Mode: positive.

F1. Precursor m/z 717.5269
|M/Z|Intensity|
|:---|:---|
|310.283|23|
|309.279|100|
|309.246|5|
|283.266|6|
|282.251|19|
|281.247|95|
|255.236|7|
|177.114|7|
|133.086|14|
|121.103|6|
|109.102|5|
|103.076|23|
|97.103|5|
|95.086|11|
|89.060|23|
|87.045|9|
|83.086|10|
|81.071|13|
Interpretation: Small ions: 121.103 C9H13+, 97.103 C7H13+, 89.060 C4H9O2+, 87.045 C4H7O2+, 83.086 C6H11+. Commonly read as 89.060 (polyethylene glycol unit), though other structures fit. Retention time: 646 s.

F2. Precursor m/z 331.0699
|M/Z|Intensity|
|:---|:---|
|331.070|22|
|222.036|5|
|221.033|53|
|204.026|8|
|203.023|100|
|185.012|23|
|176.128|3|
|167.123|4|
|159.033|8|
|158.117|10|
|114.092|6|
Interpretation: Tentative formulas, best first: C11H15N4O6S+ (92% of fragment height). Precursor loses C6H10O4 to 185.012. Retention time: 45 s.

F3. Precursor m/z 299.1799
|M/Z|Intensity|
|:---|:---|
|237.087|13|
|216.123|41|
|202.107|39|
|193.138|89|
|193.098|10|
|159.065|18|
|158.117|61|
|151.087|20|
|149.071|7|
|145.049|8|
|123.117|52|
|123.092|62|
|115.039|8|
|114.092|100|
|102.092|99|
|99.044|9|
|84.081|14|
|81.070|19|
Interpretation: Tentative formulas, best first: C15H27N2O2S+ (73% of fragment height). Small ions: 84.081 C5H10N+. Retention time: 137 s.

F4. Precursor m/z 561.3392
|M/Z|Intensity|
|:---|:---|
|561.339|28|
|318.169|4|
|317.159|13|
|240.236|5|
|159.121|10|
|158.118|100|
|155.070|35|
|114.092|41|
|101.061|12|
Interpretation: Tentative formulas, best first: C27H49N2O10+ (81% of fragment height). Retention time: 137 s.

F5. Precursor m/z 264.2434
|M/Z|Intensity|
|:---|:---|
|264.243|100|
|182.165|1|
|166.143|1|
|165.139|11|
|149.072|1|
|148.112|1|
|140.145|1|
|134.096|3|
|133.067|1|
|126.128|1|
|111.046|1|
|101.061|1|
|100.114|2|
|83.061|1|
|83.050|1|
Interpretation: Best ion formula, uncertain: C16H30N3+. Estimated probability 0.55. Retention time: 265 s.
Peak assignments: m/z 83.061 C4H7N2+ | m/z 100.114 C6H14N+ | m/z 126.128 C8H16N+ | m/z 134.096 C9H12N+ | m/z 140.145 C9H18N+ | m/z 148.112 C10H14N+ | m/z 165.139 C10H17N2+ loss of C6H13N | m/z 182.165 C10H20N3+ loss of C6H10 | m/z 264.243 C16H30N3+ (precursor)

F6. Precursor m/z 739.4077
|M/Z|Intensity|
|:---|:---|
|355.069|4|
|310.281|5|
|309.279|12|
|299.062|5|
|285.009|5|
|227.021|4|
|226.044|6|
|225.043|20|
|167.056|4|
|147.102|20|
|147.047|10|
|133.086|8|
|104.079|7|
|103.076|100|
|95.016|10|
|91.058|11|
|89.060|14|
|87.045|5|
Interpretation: Small ions: 89.060 C4H9O2+, 87.045 C4H7O2+. Retention time: 520 s.

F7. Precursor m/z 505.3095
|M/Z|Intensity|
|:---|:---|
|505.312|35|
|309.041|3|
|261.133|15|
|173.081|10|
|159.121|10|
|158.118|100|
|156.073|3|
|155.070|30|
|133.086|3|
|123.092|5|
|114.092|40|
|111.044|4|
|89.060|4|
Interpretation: Best ion formula, uncertain: C24H45N2O9+. Estimated probability 0.50. Retention time: 142 s.
Peak assignments: m/z 111.044 C6H7O2+ | m/z 114.092 C6H12NO+ | m/z 123.092 C7H11N2+ | m/z 158.118 C8H16NO2+ | m/z 261.133 C12H21O6+ | m/z 505.312 C24H45N2O9+ (precursor)

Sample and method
Source: Homo sapiens
Acquired on: Q Exactive
Study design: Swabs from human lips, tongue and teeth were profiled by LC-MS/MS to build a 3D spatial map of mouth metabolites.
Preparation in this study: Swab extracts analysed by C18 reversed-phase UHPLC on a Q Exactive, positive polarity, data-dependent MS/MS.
Material: mouth swab
Method: C18 RP-UHPLC, Q Exactive, positive mode
Study: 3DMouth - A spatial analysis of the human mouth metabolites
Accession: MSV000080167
